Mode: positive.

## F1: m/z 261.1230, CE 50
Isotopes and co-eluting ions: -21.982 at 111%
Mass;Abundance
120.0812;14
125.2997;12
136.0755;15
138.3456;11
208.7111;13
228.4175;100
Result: Ion formula C14H17N2O3+; adduct and structure open. Much of the strong signal is not assigned to this ion. Observed at 18.9 min.

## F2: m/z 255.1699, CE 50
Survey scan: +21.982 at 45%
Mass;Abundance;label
61.9508;44;
70.0650;62;C4H8N+
86.0966;100;C5H12N+
172.9091;41;
Result: Ion formula probably C13H23N2O3+. Observed at 18.9 min.

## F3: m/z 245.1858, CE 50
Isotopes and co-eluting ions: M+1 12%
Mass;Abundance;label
69.0698;7;C5H9+
70.0651;25;C4H8N+
86.0963;100;C5H12N+
120.0807;6;C8H10N+
154.0743;8;
162.8819;5;
181.0966;8;
196.0254;6;
Result: Tentatively H-Leu-Ile-OH, CCC(C)C(NC(=O)C(N)CC(C)C)C(=O)O or a related isomer (C12H24N2O3, [M+H]+). Observed at 18.9 min.

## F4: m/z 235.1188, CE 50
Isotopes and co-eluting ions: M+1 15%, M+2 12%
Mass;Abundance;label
63.1526;10;
70.0652;32;C4H8N+ pyrrolinium (proline/pyrrolidine immonium)
110.0713;100;C5H8N3+ histidine immonium
212.3434;11;
228.4057;38;
235.1197;57;C11H15N4O2+ (precursor)
Result: [M+H]+ of C11H14N4O2, probably Cyclo(his-pro), O=C1C(Cc2cnc[nH]2)N=C(O)C2CCCN12. Likely class: Carboxylic acids and derivatives. Observed at 18.9 min.
Candidates, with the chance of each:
  Cyclo(his-pro), O=C1C(Cc2cnc[nH]2)N=C(O)C2CCCN12 as [M+H]+ (88%)
  Pro-His, O=C(O)C(Cc1cnc[nH]1)NC(=O)C1CCCN1 as [M+H-H2O]+ (5%)
  none of these (7%)

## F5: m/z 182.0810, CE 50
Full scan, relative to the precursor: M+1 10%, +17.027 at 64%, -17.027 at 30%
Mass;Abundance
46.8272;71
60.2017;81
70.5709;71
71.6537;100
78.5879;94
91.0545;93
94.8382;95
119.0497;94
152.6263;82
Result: Ion formula C9H12NO3+; adduct and structure open. A better scan would help confirm this. Much of the strong signal is not assigned to this ion. Observed at 18.9 min.

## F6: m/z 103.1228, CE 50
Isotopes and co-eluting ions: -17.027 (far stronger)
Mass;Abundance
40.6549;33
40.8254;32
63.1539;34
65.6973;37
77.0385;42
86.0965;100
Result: [M+H]+ of C5H14N2, probably Cadaverine, NCCCCCN. Observed at 18.9 min.

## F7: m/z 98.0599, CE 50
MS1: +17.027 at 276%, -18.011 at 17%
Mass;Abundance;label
41.7439;16;
55.4957;16;
70.0649;100;C4H8N+ (CO lost)
93.7513;15;
Result: Ion formula C5H8NO+; adduct and structure open. A better scan would help confirm this. Observed at 19.0 min.
Candidates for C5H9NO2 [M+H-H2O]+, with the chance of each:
  Proline, O=C(O)C1CCCN1 (30%)
  none of these (70%)

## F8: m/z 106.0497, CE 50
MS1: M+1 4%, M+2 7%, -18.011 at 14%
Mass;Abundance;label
42.9429;19;
60.0443;100;C2H6NO+ (CH2O2 lost)
65.8826;20;
84.0346;18;
Result: Ion C3H8NO3+, likely [M+H]+ of C3H7NO3; structure open. Observed at 19.0 min.
Candidates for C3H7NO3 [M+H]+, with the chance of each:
  SERINE, NC(CO)C(=O)O (34%)
  none of these (66%)

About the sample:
Organism: Escherichia coli
Acquired on: Thermo Orbitrap Exploris 240
Material: culture supernatant
Time: 2 h
Treatment: untreated growth control
Strain: clinical isolate
Sample: sample source: E coli bacteria medium supernatant; timepoint: 2h
Data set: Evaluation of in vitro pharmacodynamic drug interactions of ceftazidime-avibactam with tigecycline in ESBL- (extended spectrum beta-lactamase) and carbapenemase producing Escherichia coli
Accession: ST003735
